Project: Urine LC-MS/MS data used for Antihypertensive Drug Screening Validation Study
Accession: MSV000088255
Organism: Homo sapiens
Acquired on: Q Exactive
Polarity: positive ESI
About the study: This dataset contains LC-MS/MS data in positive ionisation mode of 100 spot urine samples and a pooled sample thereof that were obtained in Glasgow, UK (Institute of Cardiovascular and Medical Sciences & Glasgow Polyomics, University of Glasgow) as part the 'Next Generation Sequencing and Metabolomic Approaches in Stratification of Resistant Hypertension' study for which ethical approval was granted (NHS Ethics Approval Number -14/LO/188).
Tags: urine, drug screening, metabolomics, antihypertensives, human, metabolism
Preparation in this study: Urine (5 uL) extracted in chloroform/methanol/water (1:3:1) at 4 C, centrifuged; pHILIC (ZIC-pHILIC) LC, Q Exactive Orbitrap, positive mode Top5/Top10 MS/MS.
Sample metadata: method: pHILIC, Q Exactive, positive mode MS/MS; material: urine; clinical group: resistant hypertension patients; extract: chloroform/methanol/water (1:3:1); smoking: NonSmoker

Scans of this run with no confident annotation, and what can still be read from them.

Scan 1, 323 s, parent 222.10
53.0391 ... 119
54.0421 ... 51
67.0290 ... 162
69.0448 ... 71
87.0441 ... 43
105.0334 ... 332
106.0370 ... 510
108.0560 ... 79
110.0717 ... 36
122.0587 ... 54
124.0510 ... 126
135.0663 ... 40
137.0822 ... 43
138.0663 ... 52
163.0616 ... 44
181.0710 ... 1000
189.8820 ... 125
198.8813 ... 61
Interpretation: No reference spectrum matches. No confident formula. Low-mass fragments fit 138.0663 C6H8N3O+, 124.0510 C5H6N3O+, 108.0560 C5H6N3+, 69.0448 C3H5N2+, 67.0290 C3H3N2+, 53.0391 C4H5+.

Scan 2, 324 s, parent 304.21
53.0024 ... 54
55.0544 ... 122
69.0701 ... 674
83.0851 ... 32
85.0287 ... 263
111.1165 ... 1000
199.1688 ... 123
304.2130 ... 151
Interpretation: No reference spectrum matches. No confident formula. Low-mass fragments fit 111.1165 C8H15+, 85.0287 C4H5O2+, 69.0701 C5H9+, 55.0544 C4H7+.

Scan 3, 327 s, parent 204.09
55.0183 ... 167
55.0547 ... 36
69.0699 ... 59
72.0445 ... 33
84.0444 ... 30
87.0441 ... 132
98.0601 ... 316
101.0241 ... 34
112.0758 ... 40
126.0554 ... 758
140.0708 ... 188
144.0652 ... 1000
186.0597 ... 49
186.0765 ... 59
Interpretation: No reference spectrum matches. No confident formula. Low-mass fragments fit 98.0601 C5H8NO+, 69.0699 C5H9+, 55.0183 C3H3O+.

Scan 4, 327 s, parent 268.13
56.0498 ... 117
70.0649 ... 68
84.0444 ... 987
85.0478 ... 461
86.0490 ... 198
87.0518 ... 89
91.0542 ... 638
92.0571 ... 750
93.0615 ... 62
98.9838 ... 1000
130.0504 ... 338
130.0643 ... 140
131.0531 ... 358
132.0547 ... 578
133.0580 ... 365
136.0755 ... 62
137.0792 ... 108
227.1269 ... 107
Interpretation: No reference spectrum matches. No confident formula. Low-mass fragments fit 136.0755 C8H10NO+, 130.0504 C5H8NO3+, 91.0542 C7H7+, 84.0444 C4H6NO+, 70.0649 C4H8N+, 56.0498 C3H6N+. Commonly read as 91.0542 (benzyl or tropylium), 84.0444 (glutamate or glutamine fragment), though other structures fit.

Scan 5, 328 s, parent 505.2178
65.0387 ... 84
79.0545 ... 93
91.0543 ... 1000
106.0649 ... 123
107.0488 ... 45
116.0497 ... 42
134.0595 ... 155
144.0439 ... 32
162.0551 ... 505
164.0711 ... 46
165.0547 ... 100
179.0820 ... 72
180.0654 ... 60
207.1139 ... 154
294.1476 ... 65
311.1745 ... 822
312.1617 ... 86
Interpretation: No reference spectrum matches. No confident formula. Low-mass fragments fit 106.0649 C7H8N+, 91.0543 C7H7+, 79.0545 C6H7+, 65.0387 C5H5+. Commonly read as 91.0543 (benzyl or tropylium), though other structures fit.

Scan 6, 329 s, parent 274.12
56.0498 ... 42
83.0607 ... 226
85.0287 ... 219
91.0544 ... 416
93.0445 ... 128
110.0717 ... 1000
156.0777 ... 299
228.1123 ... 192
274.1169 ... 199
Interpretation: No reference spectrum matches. No confident formula. Low-mass fragments fit 110.0717 C5H8N3+, 93.0445 C5H5N2+, 91.0544 C7H7+, 85.0287 C4H5O2+, 83.0607 C4H7N2+. Commonly read as 110.0717 (histidine immonium), 91.0544 (benzyl or tropylium), though other structures fit.

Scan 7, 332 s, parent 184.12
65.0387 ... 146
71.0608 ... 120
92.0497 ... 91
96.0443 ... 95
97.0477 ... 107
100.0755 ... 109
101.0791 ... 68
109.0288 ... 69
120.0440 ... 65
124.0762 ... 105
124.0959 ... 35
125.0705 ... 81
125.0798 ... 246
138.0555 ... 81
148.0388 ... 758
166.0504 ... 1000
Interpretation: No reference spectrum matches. No confident formula. Low-mass fragments fit 125.0705 C6H9N2O+, 124.0762 C7H10NO+, 71.0608 C3H7N2+.

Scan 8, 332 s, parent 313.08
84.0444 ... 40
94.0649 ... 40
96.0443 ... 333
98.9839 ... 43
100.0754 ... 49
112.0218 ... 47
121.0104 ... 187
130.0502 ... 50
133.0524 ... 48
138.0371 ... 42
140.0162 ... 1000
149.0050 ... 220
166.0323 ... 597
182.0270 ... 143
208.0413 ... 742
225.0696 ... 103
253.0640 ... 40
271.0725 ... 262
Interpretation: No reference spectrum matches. No confident formula. Low-mass fragments fit 130.0502 C5H8NO3+, 96.0443 C5H6NO+.
